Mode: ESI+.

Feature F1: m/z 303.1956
vs (>70%): 137.0596 [C8H9O2+],303.1953 [C19H27O3+ precursor]
s (30-70%): 90.9771
m (10-30%): 97.0653 [C6H9O+],81.0705 [C6H9+],161.1324 [C12H17+],131.0858 [C10H11+],105.0701 [C8H9+],173.1337 [C13H17+],95.0863 [C7H11+],135.0809 [C9H11O+],145.1017 [C11H13+],91.0549 [C7H7+],159.1177 [C12H15+],267.1754 [C19H23O+ loss of 2 H2O],79.0551 [C6H7+],93.0707 [C7H9+],119.0859 [C9H11+],125.0604 [C7H9O2+],123.0810 [C8H11O+],107.0863 [C8H11+],285.1858 [C19H25O2+ loss of H2O],220.9352
w (<10%): 157.1015 [C12H13+],111.0808 [C7H11O+],239.1804 [C18H23+ loss of CH2O2 + H2O],183.1171 [C14H15+],151.0758 [C9H11O2+],201.1283 [C14H17O+],187.1127 [C13H15O+],121.1018 [C9H13+],147.1174 [C11H15+],171.1169 [C13H15+],133.1019 [C10H13+],149.0966 [C10H13O+],257.1905 [C18H25O+ loss of CH2O2]
Likely formula C19H26O3 ([M+H]+, ion C19H27O3+). Likely class: Steroids and steroid derivatives. Confidence 0.76. Retention 5.2 min.

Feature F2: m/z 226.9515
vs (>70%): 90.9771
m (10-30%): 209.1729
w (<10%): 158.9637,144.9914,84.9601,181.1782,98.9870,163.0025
Reads as inorganic or metal-containing ion. Confidence 0.80. Retention 4.4 min.

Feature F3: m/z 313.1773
vs (>70%): 313.1774 [C18H26NaO3+ precursor]
m (10-30%): 95.0858 [C7H11+],81.0704 [C6H9+]
w (<10%): 83.0859 [C6H11+],109.1018 [C8H13+],310.2601,248.8994,123.1168 [C9H15+],88.9208,266.0846,131.1020
Ion formula probably C18H26NaO3+. Confidence 0.63. Retention 5.6 min.

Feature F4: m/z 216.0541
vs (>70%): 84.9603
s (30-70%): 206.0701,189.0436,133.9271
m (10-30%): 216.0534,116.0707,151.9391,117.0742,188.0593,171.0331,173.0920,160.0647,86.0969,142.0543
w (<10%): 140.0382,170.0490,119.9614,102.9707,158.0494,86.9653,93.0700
Mass differences fit HCN to 189.0436, CO to 188.0593, CH3NO to 171.0331, C2H2O3 to 142.0543. Retention 0.8 min.

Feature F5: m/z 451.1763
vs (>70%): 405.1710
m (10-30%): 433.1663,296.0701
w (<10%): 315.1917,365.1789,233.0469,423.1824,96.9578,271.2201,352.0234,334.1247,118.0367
Mass differences fit H2O to 433.1663, CH2O2 to 405.1710. Retention 6.4 min.

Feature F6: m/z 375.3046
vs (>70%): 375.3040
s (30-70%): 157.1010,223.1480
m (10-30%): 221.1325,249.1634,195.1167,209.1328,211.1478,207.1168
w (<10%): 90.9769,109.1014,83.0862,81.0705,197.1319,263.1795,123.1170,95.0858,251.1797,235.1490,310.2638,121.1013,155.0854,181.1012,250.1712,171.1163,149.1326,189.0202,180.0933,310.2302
Ranked ion formulas (unconfirmed): C28H39+, score 0.84. If C28H39+: assigned ions: 263.1795 C20H23+, 251.1797 C19H23+, 249.1634 C19H21+, 235.1490 C18H19+, 223.1480 C17H19+, 221.1325 C17H17+, 211.1478 C16H19+, 209.1328 C16H17+, 207.1168 C16H15+, 197.1319 C15H17+, 195.1167 C15H15+, 181.1012 C14H13+, 171.1163 C13H15+, 157.1010 C12H13+, 155.0854 C12H11+, 149.1326 C11H17+, 123.1170 C9H15+, 121.1013 C9H13+, 109.1014 C8H13+, 95.0858 C7H11+, 83.0862 C6H11+, 81.0705 C6H9+. Retention 7.3 min.

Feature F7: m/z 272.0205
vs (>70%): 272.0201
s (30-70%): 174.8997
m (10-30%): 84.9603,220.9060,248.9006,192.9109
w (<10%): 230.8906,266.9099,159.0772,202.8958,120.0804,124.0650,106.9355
Reads as inorganic or metal-containing ion. Confidence 0.80. Retention 1.1 min.

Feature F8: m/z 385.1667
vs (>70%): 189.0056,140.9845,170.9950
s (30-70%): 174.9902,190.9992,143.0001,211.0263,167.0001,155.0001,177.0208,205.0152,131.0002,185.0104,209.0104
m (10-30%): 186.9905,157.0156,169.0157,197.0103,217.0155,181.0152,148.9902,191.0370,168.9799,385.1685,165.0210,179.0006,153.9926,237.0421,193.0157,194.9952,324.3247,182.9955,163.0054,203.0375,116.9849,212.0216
Reads as nickel adduct ion (NiC14H35N2O4S+). Confidence 0.56. Retention 8.3 min.

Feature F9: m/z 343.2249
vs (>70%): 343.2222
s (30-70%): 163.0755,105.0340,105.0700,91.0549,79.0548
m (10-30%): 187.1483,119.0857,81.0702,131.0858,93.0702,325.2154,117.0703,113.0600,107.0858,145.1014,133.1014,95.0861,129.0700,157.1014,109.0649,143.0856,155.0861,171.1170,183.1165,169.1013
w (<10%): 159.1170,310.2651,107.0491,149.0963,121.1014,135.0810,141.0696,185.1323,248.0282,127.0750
Ranked ion formulas (unconfirmed): C20H32NaO3+, score 0.28. Mass differences fit H2O to 325.2154. Retention 6.6 min.

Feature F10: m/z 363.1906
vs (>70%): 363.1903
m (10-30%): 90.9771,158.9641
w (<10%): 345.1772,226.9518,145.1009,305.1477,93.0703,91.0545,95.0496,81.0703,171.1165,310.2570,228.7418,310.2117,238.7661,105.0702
Unassigned. Retention 5.8 min.

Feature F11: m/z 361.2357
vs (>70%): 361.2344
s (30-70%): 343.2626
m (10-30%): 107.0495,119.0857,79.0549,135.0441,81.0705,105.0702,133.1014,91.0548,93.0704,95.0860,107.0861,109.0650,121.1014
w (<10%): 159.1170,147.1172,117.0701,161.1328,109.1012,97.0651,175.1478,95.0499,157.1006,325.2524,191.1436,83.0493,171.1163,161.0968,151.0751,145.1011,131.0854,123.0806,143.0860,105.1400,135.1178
Unassigned. Retention 5.8 min.

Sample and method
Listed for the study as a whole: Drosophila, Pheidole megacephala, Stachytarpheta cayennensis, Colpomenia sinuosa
Acquired on: Q Exactive
Sample metadata: latitude and longitude as deposited: 21.64 N, 158.07 W; extract: methanol-water (4:1); material: insect; method: C18 reverse phase, positive mode, Q Exactive
Project: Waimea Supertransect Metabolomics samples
